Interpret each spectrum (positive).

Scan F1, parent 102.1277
56.0496 -> I=1; 57.0701 -> I=1 "C4H9+ (C2H7N lost)"; 58.0653 -> I=6 "C3H8N+ (C3H8 lost)"; 72.0808 -> I=2 "C4H10N+ (C2H6 lost)"; 74.0601 -> I=6; 74.0965 -> I=12 "C4H12N+ (C2H4 lost)"; 85.0285 -> I=2; 102.1278 -> I=100 "C6H16N+ precursor"
Likely Triethylamine, CCN(CC)CC (C6H15N, [M+H]+). Likely class: Organonitrogen compounds. Retention time: 19.4 min.
Structure candidates for C6H15N [M+H]+, most likely first: Triethylamine, CCN(CC)CC: 75%; none of these: 25%

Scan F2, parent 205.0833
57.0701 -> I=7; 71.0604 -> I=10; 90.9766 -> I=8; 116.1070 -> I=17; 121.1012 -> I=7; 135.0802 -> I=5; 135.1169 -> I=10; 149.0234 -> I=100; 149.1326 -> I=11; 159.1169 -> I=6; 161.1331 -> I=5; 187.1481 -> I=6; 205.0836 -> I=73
Fragments with one fitting formula: 121.1012 C9H13+, 71.0604 C3H7N2+, 57.0701 C4H9+. Retention time: 19.4 min.

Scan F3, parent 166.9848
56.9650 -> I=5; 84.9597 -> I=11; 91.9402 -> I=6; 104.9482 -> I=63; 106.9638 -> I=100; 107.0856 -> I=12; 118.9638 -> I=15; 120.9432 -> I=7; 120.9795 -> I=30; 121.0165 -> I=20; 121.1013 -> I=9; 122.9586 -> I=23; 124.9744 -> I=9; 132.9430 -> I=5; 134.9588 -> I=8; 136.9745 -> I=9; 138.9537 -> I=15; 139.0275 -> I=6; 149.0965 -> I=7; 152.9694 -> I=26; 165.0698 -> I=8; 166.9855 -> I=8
Likely inorganic or metal-containing ion. Retention time: 19.4 min.

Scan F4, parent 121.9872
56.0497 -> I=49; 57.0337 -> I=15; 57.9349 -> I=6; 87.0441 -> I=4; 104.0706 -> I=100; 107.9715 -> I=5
Likely inorganic or metal-containing ion. A better scan would help confirm this. Retention time: 19.4 min.

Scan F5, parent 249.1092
95.0855 -> I=1; 118.0778 -> I=1; 119.0854 -> I=1 "C9H11+"; 121.1010 -> I=1 "C9H13+"; 133.1011 -> I=2 "C10H13+"; 147.1169 -> I=1 "C11H15+"; 150.0674 -> I=4 "C9H10O2+•"; 151.1119 -> I=1 "C10H15O+ (C2H3NaO3 lost)"; 161.0961 -> I=20 "C11H13O+ (CH5NaO3 lost)"; 161.1324 -> I=1; 175.1113 -> I=1 "C12H15O+ (H3NaO3 lost)"; 175.1480 -> I=1; 176.1196 -> I=2; 189.1638 -> I=2; 191.1433 -> I=1; 193.1224 -> I=2; 203.1797 -> I=1; 231.1380 -> I=2; 231.1740 -> I=6; 249.1095 -> I=100 "C12H18NaO4+ precursor"
Ion C12H18NaO4+, likely [M+Na]+ of C12H18O4; structure open. Another ion of the same compound would help confirm this. Retention time: 19.4 min.

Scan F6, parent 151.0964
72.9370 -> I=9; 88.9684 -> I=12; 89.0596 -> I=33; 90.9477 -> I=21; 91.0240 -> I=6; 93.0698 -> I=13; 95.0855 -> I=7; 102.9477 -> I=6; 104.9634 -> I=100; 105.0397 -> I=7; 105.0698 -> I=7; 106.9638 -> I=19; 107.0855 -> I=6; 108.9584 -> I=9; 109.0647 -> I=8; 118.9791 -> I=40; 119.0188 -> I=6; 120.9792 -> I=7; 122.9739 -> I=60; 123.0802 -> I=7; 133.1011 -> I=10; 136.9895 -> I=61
Ion C6H15O4+, likely [M+H]+ of C6H14O4; structure open. Some main peaks are unassigned, so the spectrum may be mixed. Retention time: 19.4 min.

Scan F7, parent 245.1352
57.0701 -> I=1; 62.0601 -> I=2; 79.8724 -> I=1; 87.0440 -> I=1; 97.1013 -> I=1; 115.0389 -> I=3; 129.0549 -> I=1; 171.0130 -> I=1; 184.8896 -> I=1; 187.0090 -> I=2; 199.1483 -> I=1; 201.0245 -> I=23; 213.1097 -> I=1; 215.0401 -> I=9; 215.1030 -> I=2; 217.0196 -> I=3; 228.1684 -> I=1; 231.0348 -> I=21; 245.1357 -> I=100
Fragments with one fitting formula: 62.0601 C2H8NO+, 57.0701 C4H9+. Retention time: 19.4 min.

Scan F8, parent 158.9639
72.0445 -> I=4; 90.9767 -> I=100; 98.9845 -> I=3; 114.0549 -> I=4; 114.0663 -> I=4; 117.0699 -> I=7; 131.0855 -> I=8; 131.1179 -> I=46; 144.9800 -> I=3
Likely inorganic or metal-containing ion. A better scan would help confirm this. Retention time: 19.4 min.

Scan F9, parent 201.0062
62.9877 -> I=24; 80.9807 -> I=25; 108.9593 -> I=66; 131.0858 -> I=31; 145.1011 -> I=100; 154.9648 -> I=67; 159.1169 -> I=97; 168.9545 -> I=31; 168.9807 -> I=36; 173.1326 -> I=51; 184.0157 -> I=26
Mass differences fit CH4O to 168.9807, C2H6O to 154.9648. Retention time: 19.4 min.

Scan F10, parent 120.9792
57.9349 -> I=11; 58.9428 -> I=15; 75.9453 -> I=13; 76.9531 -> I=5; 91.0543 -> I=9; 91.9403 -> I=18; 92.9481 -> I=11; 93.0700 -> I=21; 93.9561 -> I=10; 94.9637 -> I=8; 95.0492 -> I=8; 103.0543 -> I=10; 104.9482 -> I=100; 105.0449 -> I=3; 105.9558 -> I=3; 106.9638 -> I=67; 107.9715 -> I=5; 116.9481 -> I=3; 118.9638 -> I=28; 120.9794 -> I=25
Likely inorganic or metal-containing ion. Retention time: 19.4 min.

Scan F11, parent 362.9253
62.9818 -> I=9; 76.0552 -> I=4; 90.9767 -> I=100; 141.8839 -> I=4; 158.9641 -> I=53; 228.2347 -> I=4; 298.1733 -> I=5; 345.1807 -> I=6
Likely salt cluster ion: C5H5O10Na6+. A better scan would help confirm this. Retention time: 19.5 min.

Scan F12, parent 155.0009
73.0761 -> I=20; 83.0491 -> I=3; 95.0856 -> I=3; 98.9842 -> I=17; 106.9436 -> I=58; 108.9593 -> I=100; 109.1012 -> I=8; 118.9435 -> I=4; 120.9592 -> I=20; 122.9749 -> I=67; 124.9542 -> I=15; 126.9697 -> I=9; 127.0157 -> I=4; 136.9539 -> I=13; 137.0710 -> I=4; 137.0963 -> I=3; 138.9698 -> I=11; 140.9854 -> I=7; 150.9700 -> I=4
Mass differences fit CH4O to 122.9749, C2H6O to 108.9593. Retention time: 19.5 min.

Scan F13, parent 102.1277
56.0496 -> I=1; 58.0653 -> I=6 "C3H8N+ (C3H8 lost)"; 72.0808 -> I=2 "C4H10N+ (C2H6 lost)"; 74.0600 -> I=5; 74.0964 -> I=12 "C4H12N+ (C2H4 lost)"; 85.0284 -> I=2; 102.1277 -> I=100 "C6H16N+ precursor"
Likely Triethylamine, CCN(CC)CC (C6H15N, [M+H]+). Likely class: Organonitrogen compounds. Retention time: 19.5 min.
Structure candidates for C6H15N [M+H]+, most likely first: Triethylamine, CCN(CC)CC: 75%; none of these: 25%

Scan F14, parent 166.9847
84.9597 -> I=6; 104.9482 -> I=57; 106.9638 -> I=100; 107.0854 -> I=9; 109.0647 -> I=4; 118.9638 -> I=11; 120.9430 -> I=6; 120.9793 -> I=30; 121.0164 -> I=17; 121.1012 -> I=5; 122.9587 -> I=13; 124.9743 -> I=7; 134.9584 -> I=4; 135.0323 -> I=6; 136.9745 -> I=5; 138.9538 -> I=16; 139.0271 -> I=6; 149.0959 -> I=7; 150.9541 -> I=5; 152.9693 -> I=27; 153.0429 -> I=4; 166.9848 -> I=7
Likely inorganic or metal-containing ion. Retention time: 19.6 min.

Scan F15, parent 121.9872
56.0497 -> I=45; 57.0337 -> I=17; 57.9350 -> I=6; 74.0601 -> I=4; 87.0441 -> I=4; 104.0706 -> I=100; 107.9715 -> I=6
Likely inorganic or metal-containing ion. A better scan would help confirm this. Retention time: 19.6 min.

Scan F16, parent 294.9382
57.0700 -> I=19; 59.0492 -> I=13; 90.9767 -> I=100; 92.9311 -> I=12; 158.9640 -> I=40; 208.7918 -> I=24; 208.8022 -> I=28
Fragments with one fitting formula: 59.0492 C3H7O+, 57.0700 C4H9+. Retention time: 19.6 min.

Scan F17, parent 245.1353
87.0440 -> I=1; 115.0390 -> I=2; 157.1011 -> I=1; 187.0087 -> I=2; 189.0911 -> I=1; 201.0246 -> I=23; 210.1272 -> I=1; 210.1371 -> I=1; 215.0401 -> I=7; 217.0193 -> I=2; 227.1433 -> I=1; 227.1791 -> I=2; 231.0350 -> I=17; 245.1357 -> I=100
Fragments with one fitting formula: 157.1011 C12H13+. Retention time: 19.6 min.

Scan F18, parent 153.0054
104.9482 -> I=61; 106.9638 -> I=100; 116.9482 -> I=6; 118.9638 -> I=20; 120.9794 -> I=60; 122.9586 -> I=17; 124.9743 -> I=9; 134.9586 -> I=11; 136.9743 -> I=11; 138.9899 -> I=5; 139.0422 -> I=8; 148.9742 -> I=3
Likely inorganic or metal-containing ion. Retention time: 19.6 min.

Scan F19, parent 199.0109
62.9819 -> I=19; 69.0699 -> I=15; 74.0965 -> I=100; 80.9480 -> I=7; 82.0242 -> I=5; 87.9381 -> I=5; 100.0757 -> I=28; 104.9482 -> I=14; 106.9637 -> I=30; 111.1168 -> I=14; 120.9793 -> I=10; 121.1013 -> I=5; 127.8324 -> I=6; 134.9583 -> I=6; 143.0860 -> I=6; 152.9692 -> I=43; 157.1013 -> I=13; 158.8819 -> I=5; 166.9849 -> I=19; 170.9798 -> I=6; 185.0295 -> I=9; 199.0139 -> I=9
Likely inorganic or metal-containing ion. Retention time: 19.6 min.

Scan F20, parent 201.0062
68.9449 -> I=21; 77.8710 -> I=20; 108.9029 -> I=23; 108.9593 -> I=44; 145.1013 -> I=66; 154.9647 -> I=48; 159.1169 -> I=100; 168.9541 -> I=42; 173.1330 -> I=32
Mass differences fit C2H6O to 154.9647. Retention time: 19.7 min.

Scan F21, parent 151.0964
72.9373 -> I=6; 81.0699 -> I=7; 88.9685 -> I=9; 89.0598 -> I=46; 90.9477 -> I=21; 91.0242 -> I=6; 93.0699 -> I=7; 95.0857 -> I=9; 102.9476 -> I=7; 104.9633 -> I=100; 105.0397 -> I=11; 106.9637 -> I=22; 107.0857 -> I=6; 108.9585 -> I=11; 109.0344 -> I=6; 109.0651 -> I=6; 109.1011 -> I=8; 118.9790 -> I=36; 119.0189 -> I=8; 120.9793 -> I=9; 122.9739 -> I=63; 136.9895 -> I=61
Ion C6H15O4+, likely [M+H]+ of C6H14O4; structure open. Some main peaks are unassigned, so the spectrum may be mixed. Retention time: 19.7 min.

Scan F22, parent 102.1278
56.0497 -> I=1; 57.0700 -> I=1 "C4H9+ (C2H7N lost)"; 58.0653 -> I=6 "C3H8N+ (C3H8 lost)"; 60.0444 -> I=1; 72.0807 -> I=2 "C4H10N+ (C2H6 lost)"; 74.0601 -> I=5; 74.0964 -> I=12 "C4H12N+ (C2H4 lost)"; 85.0284 -> I=2; 102.1278 -> I=100 "C6H16N+ precursor"
[M+H]+ of C6H15N; best candidate, uncertain: Triethylamine, CCN(CC)CC. Likely class: Organonitrogen compounds. Retention time: 19.7 min.
Structure candidates for C6H15N [M+H]+, most likely first: Triethylamine, CCN(CC)CC: 55%; none of these: 45%

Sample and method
Acquired on: Q Exactive HF
Study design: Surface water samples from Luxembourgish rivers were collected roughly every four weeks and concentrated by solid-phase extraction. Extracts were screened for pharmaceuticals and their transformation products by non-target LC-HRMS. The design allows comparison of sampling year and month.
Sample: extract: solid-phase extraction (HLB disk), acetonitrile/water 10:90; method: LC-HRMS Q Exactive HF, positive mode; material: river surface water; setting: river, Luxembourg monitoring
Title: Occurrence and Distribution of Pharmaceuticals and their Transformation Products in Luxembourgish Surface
